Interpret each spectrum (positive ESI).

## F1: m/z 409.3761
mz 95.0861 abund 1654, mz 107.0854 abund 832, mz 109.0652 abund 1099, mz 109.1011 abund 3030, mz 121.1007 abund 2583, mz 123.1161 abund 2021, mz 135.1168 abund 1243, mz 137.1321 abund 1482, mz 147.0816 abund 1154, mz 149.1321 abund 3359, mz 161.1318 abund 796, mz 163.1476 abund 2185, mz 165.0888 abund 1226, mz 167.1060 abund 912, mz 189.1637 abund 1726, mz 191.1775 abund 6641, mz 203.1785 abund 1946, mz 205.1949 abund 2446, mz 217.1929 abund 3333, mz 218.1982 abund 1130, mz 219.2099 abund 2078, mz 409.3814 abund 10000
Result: Small ions: 95.0861 C7H11+. Candidate ion formulas, none certain: C25H49N2O2+ 0.33. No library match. It comes off at 14.8 min.

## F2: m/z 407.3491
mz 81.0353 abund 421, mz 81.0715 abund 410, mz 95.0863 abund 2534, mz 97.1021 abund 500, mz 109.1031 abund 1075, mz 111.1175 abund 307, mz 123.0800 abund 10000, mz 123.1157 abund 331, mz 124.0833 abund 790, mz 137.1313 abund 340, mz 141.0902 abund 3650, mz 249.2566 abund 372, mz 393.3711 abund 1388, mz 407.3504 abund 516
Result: Likely formula C24H48O3 ([M+Na]+, ion C24H48NaO3+). This ion alone may not settle the call. It comes off at 14.5 min.
Peak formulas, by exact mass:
- 81.0715 C6H9+
- 95.0863 C7H11+
- 97.1021 C7H13+
- 123.0800 C8H11O+
- 407.3504 C24H48NaO3+ precursor

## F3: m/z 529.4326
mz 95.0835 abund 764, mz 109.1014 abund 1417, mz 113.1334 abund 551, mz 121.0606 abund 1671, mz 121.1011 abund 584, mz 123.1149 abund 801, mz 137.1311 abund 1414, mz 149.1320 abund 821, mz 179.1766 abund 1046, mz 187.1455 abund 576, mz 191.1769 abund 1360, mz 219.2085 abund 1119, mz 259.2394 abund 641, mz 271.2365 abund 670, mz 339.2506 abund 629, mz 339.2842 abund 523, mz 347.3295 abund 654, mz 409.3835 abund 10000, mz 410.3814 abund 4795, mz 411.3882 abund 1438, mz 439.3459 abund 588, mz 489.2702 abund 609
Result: Small ions: 113.1334 C8H17+. Candidate ion formulas, none certain: C33H57N2O3+ 0.08. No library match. It comes off at 14.5 min.

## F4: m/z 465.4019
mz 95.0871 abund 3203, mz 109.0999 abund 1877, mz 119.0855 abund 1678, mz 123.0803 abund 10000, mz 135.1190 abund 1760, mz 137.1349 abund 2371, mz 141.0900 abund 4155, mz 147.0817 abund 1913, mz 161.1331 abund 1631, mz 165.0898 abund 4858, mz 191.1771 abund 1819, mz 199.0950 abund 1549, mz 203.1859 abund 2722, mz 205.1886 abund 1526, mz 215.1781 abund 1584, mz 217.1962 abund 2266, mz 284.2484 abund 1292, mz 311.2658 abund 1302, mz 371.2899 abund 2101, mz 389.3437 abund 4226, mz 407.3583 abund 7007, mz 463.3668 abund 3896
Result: Small ions: 95.0871 C7H11+. Candidate ion formulas, none certain: C28H53N2O3+ 0.15. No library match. It comes off at 14.6 min.

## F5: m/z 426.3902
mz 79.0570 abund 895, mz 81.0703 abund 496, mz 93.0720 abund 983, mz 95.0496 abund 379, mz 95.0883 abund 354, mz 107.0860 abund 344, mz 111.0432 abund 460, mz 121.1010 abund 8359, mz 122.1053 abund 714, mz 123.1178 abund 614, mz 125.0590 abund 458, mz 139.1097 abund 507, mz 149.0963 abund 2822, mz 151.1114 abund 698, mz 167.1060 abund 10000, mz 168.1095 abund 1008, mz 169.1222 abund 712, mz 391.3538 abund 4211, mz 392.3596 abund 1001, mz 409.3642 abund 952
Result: Neutral losses: H2O + NH3 to 391.3538. Candidate ion formulas, none certain: C26H52NO3+ 0.56. If C26H52NO3+: assigned ions: 409.3642 C26H49O3+, 391.3538 C26H47O2+, 169.1222 C10H17O2+, 167.1060 C10H15O2+, 151.1114 C10H15O+, 149.0963 C10H13O+, 139.1097 C9H15O+, 125.0590 C7H9O2+, 123.1178 C9H15+, 121.1010 C9H13+, 111.0432 C6H7O2+, 81.0703 C6H9+. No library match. It comes off at 14.8 min.

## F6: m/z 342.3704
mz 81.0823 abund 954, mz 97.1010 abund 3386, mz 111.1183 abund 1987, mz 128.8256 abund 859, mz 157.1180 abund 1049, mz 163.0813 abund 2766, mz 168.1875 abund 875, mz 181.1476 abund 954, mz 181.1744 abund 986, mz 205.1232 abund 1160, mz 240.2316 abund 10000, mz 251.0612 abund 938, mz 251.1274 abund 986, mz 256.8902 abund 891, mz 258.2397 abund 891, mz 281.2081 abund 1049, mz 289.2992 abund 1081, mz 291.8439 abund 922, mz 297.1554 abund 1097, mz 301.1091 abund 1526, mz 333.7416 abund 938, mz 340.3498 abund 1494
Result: Small ions: 111.1183 C8H15+, 97.1010 C7H13+. Formula: undetermined. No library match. It comes off at 15.1 min.

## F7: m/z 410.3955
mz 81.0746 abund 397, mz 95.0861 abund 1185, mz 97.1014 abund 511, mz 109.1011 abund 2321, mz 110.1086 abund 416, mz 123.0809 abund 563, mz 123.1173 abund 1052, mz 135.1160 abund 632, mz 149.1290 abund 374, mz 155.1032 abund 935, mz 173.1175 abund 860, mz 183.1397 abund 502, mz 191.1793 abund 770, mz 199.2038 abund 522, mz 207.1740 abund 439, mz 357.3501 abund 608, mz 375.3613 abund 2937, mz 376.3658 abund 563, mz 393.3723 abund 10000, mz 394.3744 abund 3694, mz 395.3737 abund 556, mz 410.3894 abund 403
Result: Neutral losses: H2O + NH3 to 375.3613. Small ions: 123.1173 C9H15+, 97.1014 C7H13+, 95.0861 C7H11+. Formula: undetermined. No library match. It comes off at 14.6 min.

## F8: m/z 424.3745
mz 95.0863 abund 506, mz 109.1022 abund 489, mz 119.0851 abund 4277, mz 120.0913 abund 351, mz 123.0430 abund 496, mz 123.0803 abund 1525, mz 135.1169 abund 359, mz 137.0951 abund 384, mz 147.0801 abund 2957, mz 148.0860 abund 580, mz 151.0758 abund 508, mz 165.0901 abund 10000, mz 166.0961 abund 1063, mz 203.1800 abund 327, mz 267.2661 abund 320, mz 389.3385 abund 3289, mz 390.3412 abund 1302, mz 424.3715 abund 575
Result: Neutral losses: H2O + NH3 to 389.3385. Small ions: 95.0863 C7H11+. Formula: undetermined. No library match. It comes off at 14.6 min.

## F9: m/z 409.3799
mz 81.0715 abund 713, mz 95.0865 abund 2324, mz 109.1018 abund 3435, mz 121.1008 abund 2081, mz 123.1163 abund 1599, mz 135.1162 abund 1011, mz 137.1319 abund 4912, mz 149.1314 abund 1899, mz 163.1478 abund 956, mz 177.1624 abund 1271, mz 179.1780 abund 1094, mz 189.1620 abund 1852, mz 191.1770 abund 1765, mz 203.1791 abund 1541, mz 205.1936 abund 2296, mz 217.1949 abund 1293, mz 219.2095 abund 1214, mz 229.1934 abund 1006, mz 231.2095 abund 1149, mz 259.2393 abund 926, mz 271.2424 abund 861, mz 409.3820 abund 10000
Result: Ion formula probably C30H49+. It comes off at 14.4 min.
Peak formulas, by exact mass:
- 81.0715 C6H9+
- 95.0865 C7H11+
- 109.1018 C8H13+
- 121.1008 C9H13+
- 123.1163 C9H15+
- 135.1162 C10H15+
- 137.1319 C10H17+
- 149.1314 C11H17+
- 163.1478 C12H19+
- 177.1624 C13H21+
- 179.1780 C13H23+
- 189.1620 C14H21+
- 191.1770 C14H23+
- 203.1791 C15H23+
- 205.1936 C15H25+
- 217.1949 C16H25+
- 219.2095 C16H27+
- 229.1934 C17H25+
- 231.2095 C17H27+
- 259.2393 C19H31+
- 271.2424 C20H31+
- 409.3820 C30H49+ precursor

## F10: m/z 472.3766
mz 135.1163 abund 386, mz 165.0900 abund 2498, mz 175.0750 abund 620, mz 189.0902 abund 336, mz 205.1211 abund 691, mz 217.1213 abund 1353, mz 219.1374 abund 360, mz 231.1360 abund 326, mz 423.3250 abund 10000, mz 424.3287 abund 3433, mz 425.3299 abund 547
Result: Tentatively COCc1c(O)c(C)c(C)c2c1CCC(C)(CCC=C(C)CCC=C(C)CCC=C(C)C)O2 or a related isomer (C30H46O3, [M+NH4]+). It comes off at 14.5 min.
Structure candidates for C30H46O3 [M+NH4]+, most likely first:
- 12% COCc1c(O)c(C)c(C)c2c1CCC(C)(CCC=C(C)CCC=C(C)CCC=C(C)C)O2
- 88% none of these
Peak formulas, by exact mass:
- 165.0900 C10H13O2+
- 175.0750 C11H11O2+
- 205.1211 C13H17O2+
- 217.1213 C14H17O2+
- 423.3250 C29H43O2+ (loss of CH7NO)

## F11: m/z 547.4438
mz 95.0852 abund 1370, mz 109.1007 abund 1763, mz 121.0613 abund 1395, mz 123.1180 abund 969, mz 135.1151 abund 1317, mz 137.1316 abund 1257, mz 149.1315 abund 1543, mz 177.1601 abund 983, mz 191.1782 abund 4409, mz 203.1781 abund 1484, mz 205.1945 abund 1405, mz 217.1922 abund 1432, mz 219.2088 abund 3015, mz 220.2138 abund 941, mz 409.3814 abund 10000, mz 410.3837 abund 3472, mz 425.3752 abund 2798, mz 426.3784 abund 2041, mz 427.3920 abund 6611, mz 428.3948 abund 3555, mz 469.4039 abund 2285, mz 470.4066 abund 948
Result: Small ions: 123.1180 C9H15+. Candidate ion formulas, none certain: C33H59N2O4+ 0.31. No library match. It comes off at 15.0 min.

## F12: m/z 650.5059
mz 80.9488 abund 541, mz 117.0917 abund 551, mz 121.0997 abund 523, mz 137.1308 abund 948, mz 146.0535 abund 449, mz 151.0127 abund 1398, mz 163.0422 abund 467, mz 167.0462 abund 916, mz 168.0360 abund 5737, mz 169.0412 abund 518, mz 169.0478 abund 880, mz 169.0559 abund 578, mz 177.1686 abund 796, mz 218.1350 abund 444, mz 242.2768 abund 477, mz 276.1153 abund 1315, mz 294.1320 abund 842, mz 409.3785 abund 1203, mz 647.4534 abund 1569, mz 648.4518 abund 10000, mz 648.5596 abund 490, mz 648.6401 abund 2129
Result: Ion formula probably C38H68NO7+. A better scan would help confirm this. Much of the strong signal is not assigned to this ion. It comes off at 15.0 min.

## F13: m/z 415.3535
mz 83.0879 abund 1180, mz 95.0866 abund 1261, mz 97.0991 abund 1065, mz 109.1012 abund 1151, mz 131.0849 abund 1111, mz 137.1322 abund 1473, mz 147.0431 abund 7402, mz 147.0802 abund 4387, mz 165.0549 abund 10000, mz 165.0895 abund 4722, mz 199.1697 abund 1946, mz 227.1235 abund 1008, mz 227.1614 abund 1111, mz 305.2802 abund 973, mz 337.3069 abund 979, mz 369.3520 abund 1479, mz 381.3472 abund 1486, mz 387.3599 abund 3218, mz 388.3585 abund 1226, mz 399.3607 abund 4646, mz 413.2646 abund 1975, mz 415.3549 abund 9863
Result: Ion formula probably C28H47O2+. A better scan would help confirm this. It comes off at 14.8 min.
Peak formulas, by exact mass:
- 95.0866 C7H11+
- 97.0991 C7H13+
- 109.1012 C8H13+
- 131.0849 C10H11+
- 137.1322 C10H17+
- 147.0431 C9H7O2+
- 147.0802 C10H11O+
- 165.0895 C10H13O2+
- 199.1697 C12H23O2+
- 305.2802 C21H37O+
- 337.3069 C22H41O2+ (loss of C6H6)
- 369.3520 C27H45+ (loss of CH2O2)
- 387.3599 C27H47O+ (loss of CO)
- 415.3549 C28H47O2+ precursor

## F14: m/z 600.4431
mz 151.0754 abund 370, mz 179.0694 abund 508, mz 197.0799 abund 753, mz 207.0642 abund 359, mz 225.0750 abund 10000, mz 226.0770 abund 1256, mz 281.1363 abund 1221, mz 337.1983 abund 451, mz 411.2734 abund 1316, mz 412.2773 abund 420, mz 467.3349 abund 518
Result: Ion formula probably C33H62NO8+. It comes off at 14.3 min.
Peak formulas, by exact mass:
- 179.0694 C10H11O3+
- 197.0799 C10H13O4+
- 225.0750 C11H13O5+
- 281.1363 C15H21O5+
- 411.2734 C23H39O6+
- 467.3349 C27H47O6+

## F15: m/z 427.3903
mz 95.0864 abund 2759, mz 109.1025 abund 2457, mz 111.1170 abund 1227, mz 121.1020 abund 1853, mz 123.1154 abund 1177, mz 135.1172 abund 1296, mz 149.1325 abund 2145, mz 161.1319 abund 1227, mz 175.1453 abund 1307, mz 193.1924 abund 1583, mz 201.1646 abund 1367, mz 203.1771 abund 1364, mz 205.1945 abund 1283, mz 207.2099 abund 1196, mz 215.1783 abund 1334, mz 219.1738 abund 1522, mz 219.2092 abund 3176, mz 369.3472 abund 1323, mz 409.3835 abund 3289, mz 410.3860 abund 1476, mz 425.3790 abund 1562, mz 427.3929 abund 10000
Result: Likely formula C30H50O ([M+H]+, ion C30H51O+). It comes off at 14.7 min.
Peak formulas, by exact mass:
- 95.0864 C7H11+
- 109.1025 C8H13+
- 111.1170 C8H15+
- 121.1020 C9H13+
- 123.1154 C9H15+
- 135.1172 C10H15+
- 149.1325 C11H17+
- 161.1319 C12H17+
- 193.1924 C14H25+
- 201.1646 C15H21+
- 203.1771 C15H23+
- 205.1945 C15H25+
- 207.2099 C15H27+
- 215.1783 C16H23+
- 219.1738 C15H23O+
- 219.2092 C16H27+
- 369.3472 C27H45+ (loss of C3H6O)
- 409.3835 C30H49+ (loss of H2O)
- 427.3929 C30H51O+ precursor

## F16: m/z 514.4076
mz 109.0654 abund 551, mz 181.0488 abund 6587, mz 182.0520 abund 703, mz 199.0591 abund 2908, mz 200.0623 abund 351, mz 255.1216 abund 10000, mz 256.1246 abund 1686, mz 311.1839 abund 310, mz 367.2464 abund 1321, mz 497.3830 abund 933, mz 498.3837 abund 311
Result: Likely formula C29H52O6 ([M+NH4]+, ion C29H56NO6+). Class: Fatty Acyls. It comes off at 14.7 min.
Peak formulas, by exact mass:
- 109.0654 C7H9O+
- 181.0488 C9H9O4+
- 199.0591 C9H11O5+
- 255.1216 C13H19O5+
- 497.3830 C29H53O6+ (loss of NH3)

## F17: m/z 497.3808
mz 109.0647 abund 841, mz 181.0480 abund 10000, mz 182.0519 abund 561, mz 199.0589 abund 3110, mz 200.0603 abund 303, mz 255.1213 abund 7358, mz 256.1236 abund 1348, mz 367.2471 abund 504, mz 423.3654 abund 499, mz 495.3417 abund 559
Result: Likely formula C29H52O6 ([M+H]+, ion C29H53O6+). It comes off at 14.7 min.
Peak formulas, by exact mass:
- 109.0647 C7H9O+
- 181.0480 C9H9O4+
- 199.0589 C9H11O5+
- 255.1213 C13H19O5+
- 367.2471 C21H35O5+

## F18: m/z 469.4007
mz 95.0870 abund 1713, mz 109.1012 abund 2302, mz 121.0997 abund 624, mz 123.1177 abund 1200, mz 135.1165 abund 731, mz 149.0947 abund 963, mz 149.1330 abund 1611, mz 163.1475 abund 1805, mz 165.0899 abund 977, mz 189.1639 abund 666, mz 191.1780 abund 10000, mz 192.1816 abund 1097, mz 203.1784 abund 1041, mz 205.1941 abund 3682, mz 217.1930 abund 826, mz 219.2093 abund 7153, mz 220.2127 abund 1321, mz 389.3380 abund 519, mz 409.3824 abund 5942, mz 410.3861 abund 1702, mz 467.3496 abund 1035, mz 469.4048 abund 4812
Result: Likely formula C32H52O2 ([M+H]+, ion C32H53O2+). Class: Prenol lipids. It comes off at 14.4 min.
Structure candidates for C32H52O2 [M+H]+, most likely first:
- 5% beta-amyrin acetate, CC(=O)OC1CCC2(C)C(CCC3(C)C2CC=C2C4CC(C)(C)CCC4(C)CCC23C)C1(C)C
- 5% CC(=O)OC1CCC2(C)C(CCC3(C)C2CC=C2C4C(C)C(C)CCC4(C)CCC23C)C1(C)C
- 90% none of these
Peak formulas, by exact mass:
- 95.0870 C7H11+
- 109.1012 C8H13+
- 121.0997 C9H13+
- 123.1177 C9H15+
- 135.1165 C10H15+
- 149.0947 C10H13O+
- 149.1330 C11H17+
- 163.1475 C12H19+
- 165.0899 C10H13O2+
- 189.1639 C14H21+
- 191.1780 C14H23+
- 203.1784 C15H23+
- 205.1941 C15H25+
- 217.1930 C16H25+
- 219.2093 C16H27+
- 389.3380 C26H45O2+ (loss of C6H8)
- 409.3824 C30H49+ (loss of C2H4O2)
- 469.4048 C32H53O2+ precursor

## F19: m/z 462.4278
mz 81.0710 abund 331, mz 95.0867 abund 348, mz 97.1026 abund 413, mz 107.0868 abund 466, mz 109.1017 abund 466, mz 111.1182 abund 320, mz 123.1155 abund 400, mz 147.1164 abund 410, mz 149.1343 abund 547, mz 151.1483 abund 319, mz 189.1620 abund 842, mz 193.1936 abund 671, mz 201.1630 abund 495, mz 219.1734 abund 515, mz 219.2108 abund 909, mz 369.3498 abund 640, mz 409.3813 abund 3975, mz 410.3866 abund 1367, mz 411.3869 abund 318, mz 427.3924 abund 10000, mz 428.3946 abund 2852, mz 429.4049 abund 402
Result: Neutral losses: H2O + NH3 to 427.3924. Candidate ion formulas, none certain: C30H56NO2+ 0.44. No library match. It comes off at 14.7 min.

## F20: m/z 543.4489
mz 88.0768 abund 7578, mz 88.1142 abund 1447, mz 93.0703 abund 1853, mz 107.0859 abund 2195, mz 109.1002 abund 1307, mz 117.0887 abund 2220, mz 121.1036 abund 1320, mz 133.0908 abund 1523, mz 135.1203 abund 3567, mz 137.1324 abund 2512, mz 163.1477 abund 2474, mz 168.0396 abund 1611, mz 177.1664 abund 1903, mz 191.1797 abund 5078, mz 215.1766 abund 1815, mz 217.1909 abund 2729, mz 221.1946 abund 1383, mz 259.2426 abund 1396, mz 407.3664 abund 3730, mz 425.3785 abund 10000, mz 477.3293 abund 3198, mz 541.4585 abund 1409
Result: Small ions: 107.0859 C8H11+, 93.0703 C7H9+, 88.0768 C4H10NO+. Formula: undetermined. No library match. It comes off at 14.5 min.

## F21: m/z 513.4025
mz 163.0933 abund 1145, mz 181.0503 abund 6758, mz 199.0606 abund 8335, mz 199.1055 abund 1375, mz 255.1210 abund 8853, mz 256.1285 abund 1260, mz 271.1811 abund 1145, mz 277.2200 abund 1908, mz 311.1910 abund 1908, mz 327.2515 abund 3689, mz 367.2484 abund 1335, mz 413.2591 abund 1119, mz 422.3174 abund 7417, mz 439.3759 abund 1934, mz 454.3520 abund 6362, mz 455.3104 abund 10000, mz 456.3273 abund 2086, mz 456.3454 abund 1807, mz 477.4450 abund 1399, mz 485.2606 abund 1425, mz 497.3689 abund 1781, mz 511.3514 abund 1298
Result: Ion formula probably C32H53N2O3+. This ion alone may not settle the call. It comes off at 14.5 min.
Peak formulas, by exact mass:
- 199.1055 C9H15N2O3+
- 271.1811 C17H23N2O+
- 456.3454 C29H46NO3+ (loss of C3H7N)
- 497.3689 C31H49N2O3+ (loss of CH4)

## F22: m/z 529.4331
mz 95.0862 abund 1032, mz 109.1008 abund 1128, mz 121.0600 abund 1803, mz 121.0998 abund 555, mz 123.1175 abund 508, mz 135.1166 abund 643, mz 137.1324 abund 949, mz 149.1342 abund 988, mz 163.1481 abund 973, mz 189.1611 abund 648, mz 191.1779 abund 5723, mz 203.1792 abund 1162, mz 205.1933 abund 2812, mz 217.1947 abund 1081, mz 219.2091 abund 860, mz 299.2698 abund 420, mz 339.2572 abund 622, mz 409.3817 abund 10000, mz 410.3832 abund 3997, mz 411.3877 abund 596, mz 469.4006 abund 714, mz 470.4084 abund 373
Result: Small ions: 123.1175 C9H15+, 95.0862 C7H11+. Candidate ion formulas, none certain: C33H57N2O3+ 0.10; C28H57N4O5+ 0.08. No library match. It comes off at 14.8 min.

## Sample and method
Source: Euphorbia milii
MS platform: Maxis II q-TOF
Preparation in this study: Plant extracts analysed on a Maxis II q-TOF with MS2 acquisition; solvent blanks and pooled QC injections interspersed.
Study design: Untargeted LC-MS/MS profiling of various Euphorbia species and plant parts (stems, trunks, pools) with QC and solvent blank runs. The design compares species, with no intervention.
Run details: material: stem
Data set: Various plant parts
